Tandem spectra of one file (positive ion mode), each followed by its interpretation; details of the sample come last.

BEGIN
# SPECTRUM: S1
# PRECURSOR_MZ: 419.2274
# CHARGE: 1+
'207.174' '100' C14H23O+
'189.164' '81' C14H21+
'95.086' '65' C7H11+
'109.101' '54' C8H13+
'81.070' '48' C6H9+
'225.185' '43' C14H25O2+ loss of C6H10O7
'123.117' '39' C9H15+
'179.179' '37' C13H23+
'197.190' '33' C13H25O+
'97.101' '30' C7H13+
END
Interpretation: C20H35O9+; most likely C20H34O9 as [M+H]+. No structure assigned. Retention 4.2 min.

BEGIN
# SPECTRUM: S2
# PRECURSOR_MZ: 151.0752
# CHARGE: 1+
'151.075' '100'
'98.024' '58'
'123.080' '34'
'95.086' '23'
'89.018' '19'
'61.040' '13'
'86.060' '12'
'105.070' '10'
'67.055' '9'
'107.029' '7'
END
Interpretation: Ion formula C9H11O2+; adduct and structure open. May be an in-source fragment. Retention 4.3 min.

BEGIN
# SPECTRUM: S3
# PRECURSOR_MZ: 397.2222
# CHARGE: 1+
'272.128' '100'
'109.101' '38' C8H13+
'93.070' '28' C7H9+
'135.117' '23' C10H15+
'147.117' '20' C11H15+
'107.086' '19' C8H11+
'95.086' '18' C7H11+
'105.070' '14' C8H9+
'81.070' '14' C6H9+
'119.086' '12' C9H11+
END
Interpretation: C21H33O7+; most likely C21H32O7 as [M+H]+. No structure assigned. Retention 4.2 min.

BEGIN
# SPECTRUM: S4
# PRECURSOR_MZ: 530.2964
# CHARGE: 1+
'301.216' '100' C20H29O2+
'353.230' '88'
'187.148' '71' C14H19+
'159.117' '66' C12H15+
'133.101' '63' C10H13+
'95.086' '50' C7H11+
'207.138' '43' C13H19O2+
'119.086' '41' C9H11+
'121.101' '38' C9H13+
'145.101' '38' C11H13+
END
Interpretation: Ion formula probably C26H44NO10+. Retention 4.2 min.

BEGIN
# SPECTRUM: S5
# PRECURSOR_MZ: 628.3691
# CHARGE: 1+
'412.285' '100'
'337.252' '47' C24H33O+
'430.295' '26' C26H40NO4+ loss of C6H14O7
'319.242' '22' C24H31+
'209.133' '19' C16H17+
'76.039' '17' C2H6NO2+
'227.143' '15' C16H19O+
'114.066' '14'
'413.288' '11'
'213.164' '10' C16H21+
END
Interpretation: C32H54NO11+; most likely C32H53NO11 as [M+H]+. No structure assigned. Retention 4.2 min.
Chance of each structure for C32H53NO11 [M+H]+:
CC(CCC(=O)NCC(=O)O)C1CCC2C3C(O)CC4CC(OC5OC(CO)C(O)C(O)C5O)CCC4(C)C3CC(O)C12C (in silico) 0.08
CC(CCC(=O)NCC(=O)O)C1CCC2C3C(O)CC4CC(O)CCC4(C)C3CC(OC3OC(CO)C(O)C(O)C3O)C12C (in silico) 0.03
other 0.89

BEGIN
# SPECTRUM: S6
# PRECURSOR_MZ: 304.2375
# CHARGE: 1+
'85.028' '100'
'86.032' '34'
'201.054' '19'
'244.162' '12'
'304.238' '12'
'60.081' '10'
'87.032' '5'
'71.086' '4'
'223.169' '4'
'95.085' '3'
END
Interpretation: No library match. No confident formula. Small ions: 85.028 C4H5O2+, 60.081 C3H10N+. Often a marker: 85.028 (the acylcarnitine marker); isomers are possible. Retention 4.1 min.

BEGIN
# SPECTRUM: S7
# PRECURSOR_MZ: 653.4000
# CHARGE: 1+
'204.087' '100' C8H14NO5+
'138.055' '94' C7H8NO2+
'126.055' '50' C6H8NO2+
'168.066' '37' C8H10NO3+
'186.076' '37' C8H12NO4+
'144.066' '19' C6H10NO3+
'84.044' '12' C4H6NO+
'222.098' '4' C8H16NO6+
'414.299' '4'
'98.060' '4'
END
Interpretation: Tentatively CC(=O)NC1C(OC2CCC3(C)C(C2)CC(O)C2C3CCC3(C)C(C(C)CCC(=O)NCC(=O)O)CCC23)OC(CO)C(O)C1O or a related isomer (C34H56N2O10, [M+H]+). Likely class: Steroids and steroid derivatives. Retention 4.0 min.
Chance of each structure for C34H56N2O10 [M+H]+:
CC(=O)NC1C(OC2CC3CC(O)CCC3(C)C3CCC4(C)C(C(C)CCC(=O)NCC(=O)O)CCC4C23)OC(CO)C(O)C1O 0.30
CC(=O)NC1C(OC2CCC3(C)C(C2)CC(O)C2C3CCC3(C)C(C(C)CCC(=O)NCC(=O)O)CCC23)OC(CO)C(O)C1O 0.20
other 0.50

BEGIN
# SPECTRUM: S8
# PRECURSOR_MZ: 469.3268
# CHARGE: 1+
'355.263' '100' C24H35O2+ loss of CH10N2O4
'61.040' '72'
'373.274' '20' C24H37O3+ loss of CH8N2O3
'356.267' '14'
'337.252' '8' C24H33O+ loss of CH12N2O5
'213.164' '7' C16H21+
'159.117' '6' C12H15+
'319.242' '5' C24H31+ loss of CH14N2O6
'241.195' '4' C18H25+
'107.085' '4' C8H11+
END
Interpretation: C25H45N2O6+; most likely C25H41NO6 as [M+NH4]+. No structure assigned. Retention 4.3 min.
Chance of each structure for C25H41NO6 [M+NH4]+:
CC(CCC(=O)O)C1CCC2C3C(O)CC4CC(OC(N)=O)CCC4(C)C3CC(O)C12C (in silico) 0.22
other 0.78

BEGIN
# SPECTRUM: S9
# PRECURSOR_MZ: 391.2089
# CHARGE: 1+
'391.209' '100' C20H32NaO6+ (precursor)
'149.023' '38' C8H5O3+
'251.200' '10' C16H27O2+ loss of C4H5NaO4
'95.086' '8' C7H11+
'81.070' '6' C6H9+
'71.086' '6' C5H11+
'57.070' '4' C4H9+
'121.101' '4' C9H13+
'93.070' '4' C7H9+
'119.085' '4' C9H11+
END
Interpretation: C20H32NaO6+; most likely C20H32O6 as [M+Na]+. No structure assigned. Retention 4.1 min.

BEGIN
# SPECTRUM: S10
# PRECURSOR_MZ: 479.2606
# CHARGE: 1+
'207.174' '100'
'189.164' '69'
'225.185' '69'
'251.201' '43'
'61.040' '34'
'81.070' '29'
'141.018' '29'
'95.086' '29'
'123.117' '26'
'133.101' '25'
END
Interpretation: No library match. Formula candidates: C24H40NaO8+ (score 0.10, explains 95%). Small ions: 141.018 C6H5O4+, 133.101 C10H13+, 123.117 C9H15+, 95.086 C7H11+, 81.070 C6H9+. Retention 4.3 min.

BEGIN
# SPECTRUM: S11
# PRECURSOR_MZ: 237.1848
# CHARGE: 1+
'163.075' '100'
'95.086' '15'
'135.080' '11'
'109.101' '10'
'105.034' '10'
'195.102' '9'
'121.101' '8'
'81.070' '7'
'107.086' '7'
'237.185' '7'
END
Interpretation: Ion formula C15H25O2+; adduct and structure open. Some main peaks are unassigned, so the spectrum may be mixed. Retention 4.0 min.

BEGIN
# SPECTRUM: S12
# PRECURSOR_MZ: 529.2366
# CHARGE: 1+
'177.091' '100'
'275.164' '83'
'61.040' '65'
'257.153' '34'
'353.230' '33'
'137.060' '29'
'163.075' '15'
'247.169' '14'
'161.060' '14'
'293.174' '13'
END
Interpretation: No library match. Formula candidates: C28H37N2O6S+ (score 0.35, explains 98%). Retention 4.1 min.

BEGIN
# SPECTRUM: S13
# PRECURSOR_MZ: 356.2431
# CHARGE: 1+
'153.127' '100' C10H17O+
'356.242' '51' C19H34NO5+ (precursor)
'85.028' '14' C4H5O2+
'60.081' '10' C3H10N+
'93.070' '7' C7H9+
'145.050' '6' C6H9O4+
'83.049' '6' C5H7O+
'107.086' '5' C8H11+
'154.131' '4'
'79.054' '4' C6H7+
END
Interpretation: Ion formula probably C19H34NO5+. Retention 4.3 min.

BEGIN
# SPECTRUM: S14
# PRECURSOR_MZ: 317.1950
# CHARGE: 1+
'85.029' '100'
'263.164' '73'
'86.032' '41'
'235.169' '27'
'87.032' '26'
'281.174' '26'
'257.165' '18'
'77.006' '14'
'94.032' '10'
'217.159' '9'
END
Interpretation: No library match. No confident formula. Mass differences fit 2 H2O to 281.174, 3 H2O to 263.164. Small ions: 85.029 C4H5O2+. Retention 4.3 min.

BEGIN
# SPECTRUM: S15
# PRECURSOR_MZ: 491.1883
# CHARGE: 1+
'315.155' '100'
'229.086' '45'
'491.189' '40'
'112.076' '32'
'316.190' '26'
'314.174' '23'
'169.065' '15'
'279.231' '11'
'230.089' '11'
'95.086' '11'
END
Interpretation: Ion formula C23H32NaO10+; adduct and structure open. This ion alone may not settle the call. Retention 4.1 min.

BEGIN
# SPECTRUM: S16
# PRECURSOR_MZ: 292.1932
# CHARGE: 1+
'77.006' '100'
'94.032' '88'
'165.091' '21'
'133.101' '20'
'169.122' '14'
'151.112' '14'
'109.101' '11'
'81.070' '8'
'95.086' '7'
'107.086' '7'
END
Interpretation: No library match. Formula candidates: C14H30NO3S+ (score 0.40, explains 84%). Small ions: 81.070 C6H9+. Retention 4.2 min.

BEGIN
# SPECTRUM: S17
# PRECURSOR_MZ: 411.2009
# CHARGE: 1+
'109.101' '100' C8H13+
'135.117' '93' C10H15+
'93.070' '89' C7H9+
'107.086' '79' C8H11+
'189.164' '61' C14H21+
'119.086' '52' C9H11+
'366.181' '51'
'133.101' '46' C10H13+
'95.086' '38' C7H11+
'147.117' '30' C11H15+
END
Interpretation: Ion formula probably C21H31O8+. Retention 4.1 min.

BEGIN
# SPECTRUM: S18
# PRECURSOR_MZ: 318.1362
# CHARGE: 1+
'162.022' '100' C5H8NO3S+ loss of C9H16O2
'122.027' '78' C3H8NO2S+ loss of C11H16O3
'164.038' '37' C5H10NO3S+ loss of C9H14O2
'130.050' '34' C5H8NO3+ loss of C9H16O2S
'95.086' '23' C7H11+
'109.101' '16' C8H13+
'81.070' '14' C6H9+
'163.148' '12' C12H19+ loss of C2H5NO5S
'84.044' '12' C4H6NO+
'301.182' '11'
END
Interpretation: Ion formula probably C14H24NO5S+. Retention 4.1 min.

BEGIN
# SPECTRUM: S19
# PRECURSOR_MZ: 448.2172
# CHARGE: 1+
'237.149' '100' C14H21O3+
'195.138' '11' C12H19O2+
'191.143' '10' C13H19O+
'219.138' '8' C14H19O2+
'193.159' '8' C13H21O+
'238.152' '6'
'95.086' '5' C7H11+
'237.182' '3'
'109.101' '3'
'81.070' '3'
END
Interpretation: C20H34NO10+; most likely C20H30O10 as [M+NH4]+. No structure assigned. Retention 4.3 min.

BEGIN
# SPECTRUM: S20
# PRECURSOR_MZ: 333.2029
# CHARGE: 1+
'195.138' '100' C12H19O2+ loss of C6H11NaO2
'255.159' '87' C14H23O4+ loss of C4H7Na
'219.138' '83' C14H19O2+ loss of C4H11NaO2
'237.148' '75' C14H21O3+ loss of C4H9NaO
'130.050' '75'
'213.148' '58' C12H21O3+ loss of C6H9NaO
'159.117' '49' C12H15+ loss of C6H15NaO4
'81.070' '48' C6H9+
'95.085' '43' C7H11+
'149.133' '42' C11H17+ loss of C7H13NaO4
END
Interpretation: Ion formula probably C18H30NaO4+. This ion alone may not settle the call. Retention 4.2 min.

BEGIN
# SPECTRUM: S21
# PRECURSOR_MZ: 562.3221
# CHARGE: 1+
'386.290' '100' C21H40NO5+ loss of C6H8O6
'85.029' '89' C4H5O2+
'562.323' '22' C27H48NO11+ (precursor)
'60.081' '16' C3H10N+
'189.164' '13' C14H21+
'387.296' '10'
'109.101' '10' C8H13+
'95.086' '9' C7H11+
'81.070' '8' C6H9+
'123.117' '7' C9H15+
END
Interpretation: C27H48NO11+; most likely C27H47NO11 as [M+H]+. No structure assigned. Retention 4.2 min.

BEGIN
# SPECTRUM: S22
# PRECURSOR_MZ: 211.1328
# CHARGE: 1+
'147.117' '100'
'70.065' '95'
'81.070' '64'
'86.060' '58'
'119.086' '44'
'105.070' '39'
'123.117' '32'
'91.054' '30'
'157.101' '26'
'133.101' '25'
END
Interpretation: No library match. No confident formula. Mass differences fit 3 H2O to 157.101, CH2O2 + H2O to 147.117. Small ions: 147.117 C11H15+, 133.101 C10H13+, 123.117 C9H15+, 119.086 C9H11+, 105.070 C8H9+, 91.054 C7H7+, 81.070 C6H9+. Often a marker: 91.054 (benzyl or tropylium); isomers are possible. Retention 4.0 min.

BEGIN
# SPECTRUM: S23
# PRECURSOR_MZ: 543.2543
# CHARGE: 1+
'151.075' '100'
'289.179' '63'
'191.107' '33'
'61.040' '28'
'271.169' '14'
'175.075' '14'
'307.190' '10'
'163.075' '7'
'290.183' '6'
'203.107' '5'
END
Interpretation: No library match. Formula candidates: C25H39N2O11+ (score 0.54, explains 100%). Under C25H39N2O11+: assigned ions: 307.190 C18H27O4+, 289.179 C18H25O3+, 271.169 C18H23O2+, 203.107 C13H15O2+, 191.107 C12H15O2+, 175.075 C11H11O2+, 163.075 C10H11O2+, 151.075 C9H11O2+. Retention 4.3 min.

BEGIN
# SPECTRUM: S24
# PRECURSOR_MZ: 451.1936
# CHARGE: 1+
'275.161' '100' C15H24NaO3+ loss of C6H8O6
'221.154' '97' C14H21O2+
'137.132' '37' C10H17+
'95.086' '32' C7H11+
'161.133' '32' C12H17+
'81.070' '31' C6H9+
'257.177' '28'
'222.157' '26'
'175.148' '24' C13H19+
'239.164' '24' C14H23O3+
END
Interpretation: Ion formula probably C21H32NaO9+. Retention 4.2 min.

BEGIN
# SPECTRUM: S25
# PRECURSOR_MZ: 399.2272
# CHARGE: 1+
'168.102' '100' C9H14NO2+
'293.186' '34' C16H25N2O3+ loss of C7H6O
'107.049' '32' C7H7O+
'108.081' '17' C7H10N+
'150.091' '15' C9H12NO+
'275.175' '13' C16H23N2O2+ loss of C7H8O2
'274.144' '13' C16H20NO3+ loss of C7H11NO
'85.029' '4' C4H5O2+
'169.106' '4'
'126.091' '3'
END
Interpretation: C23H31N2O4+; most likely C23H30N2O4 as [M+H]+. No structure assigned. Retention 4.3 min.

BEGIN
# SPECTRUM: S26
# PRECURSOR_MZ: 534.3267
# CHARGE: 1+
'322.274' '100' C20H36NO2+
'62.060' '96' C2H8NO+
'340.285' '38' C20H38NO3+ loss of C6H10O7
'359.220' '23'
'358.295' '21' C20H40NO4+ loss of C6H8O6
'95.086' '9' C7H11+
'141.018' '8' C6H5O4+
'81.070' '8' C6H9+
'323.277' '7'
'240.196' '6' C14H26NO2+
END
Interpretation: C26H48NO10+; most likely C26H47NO10 as [M+H]+. No structure assigned. Retention 4.2 min.

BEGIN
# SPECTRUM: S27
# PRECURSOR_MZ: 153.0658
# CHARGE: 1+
'153.066' '100' C7H9N2O2+ (precursor)
'110.060' '4' C6H8NO+ loss of HNCO
'136.039' '4' C7H6NO2+ loss of NH3
'126.055' '3' C6H8NO2+ loss of HCN
'77.013' '3' C4HN2+ loss of C3H8O2
'93.070' '2'
'89.023' '2'
'122.024' '1' C6H4NO2+ loss of CH5N
'107.049' '1'
'107.085' '1'
END
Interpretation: [M+H]+ of C7H8N2O2, probably N1-Methyl-2-pyridone-5-carboxamide, Cn1cc(C(N)=O)ccc1=O. Retention 4.2 min.
Chance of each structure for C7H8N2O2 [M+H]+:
N1-Methyl-2-pyridone-5-carboxamide, Cn1cc(C(N)=O)ccc1=O 0.84
other 0.16

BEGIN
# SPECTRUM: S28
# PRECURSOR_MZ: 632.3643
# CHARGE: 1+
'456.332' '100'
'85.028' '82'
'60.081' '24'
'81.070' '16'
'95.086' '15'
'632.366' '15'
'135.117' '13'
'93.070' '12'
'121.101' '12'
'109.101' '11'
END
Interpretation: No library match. Formula candidates: C31H54NO12+ (score 0.71, explains 92%). Under C31H54NO12+: peaks explained: 456.332 C25H46NO6+, 135.117 C10H15+, 121.101 C9H13+, 109.101 C8H13+, 95.086 C7H11+, 93.070 C7H9+, 85.028 C4H5O2+, 81.070 C6H9+. Mass differences fit C6H8O6 to 456.332. Retention 4.1 min.

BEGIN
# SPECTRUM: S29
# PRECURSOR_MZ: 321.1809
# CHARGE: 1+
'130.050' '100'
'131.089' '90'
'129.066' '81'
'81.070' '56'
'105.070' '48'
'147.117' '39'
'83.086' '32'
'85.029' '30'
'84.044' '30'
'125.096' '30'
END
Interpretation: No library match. No confident formula. Small ions: 147.117 C11H15+, 130.050 C5H8NO3+, 129.066 C5H9N2O2+, 125.096 C8H13O+, 105.070 C8H9+, 85.029 C4H5O2+, 84.044 C4H6NO+, 83.086 C6H11+, 81.070 C6H9+. Often a marker: 84.044 (glutamate or glutamine fragment); isomers are possible. Retention 4.2 min.

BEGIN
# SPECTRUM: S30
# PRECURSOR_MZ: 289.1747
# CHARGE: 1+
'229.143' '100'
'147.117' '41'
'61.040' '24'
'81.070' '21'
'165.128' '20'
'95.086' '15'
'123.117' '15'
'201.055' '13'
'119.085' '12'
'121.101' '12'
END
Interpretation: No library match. Formula candidates: C13H25N2O5+ (score 0.18, explains 96%). Small ions: 147.117 C11H15+, 123.117 C9H15+, 121.101 C9H13+, 119.085 C9H11+, 95.086 C7H11+, 81.070 C6H9+. Retention 4.1 min.

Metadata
Organism or sample type: Homo sapiens
Acquired on: Q Exactive
Preparation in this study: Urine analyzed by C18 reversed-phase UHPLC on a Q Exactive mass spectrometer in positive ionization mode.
Sample: method: C18 RP-UHPLC positive mode, Q Exactive; material: urine; clinical group: type 1 diabetes
Data set: SEED Grants - - Urine
Repository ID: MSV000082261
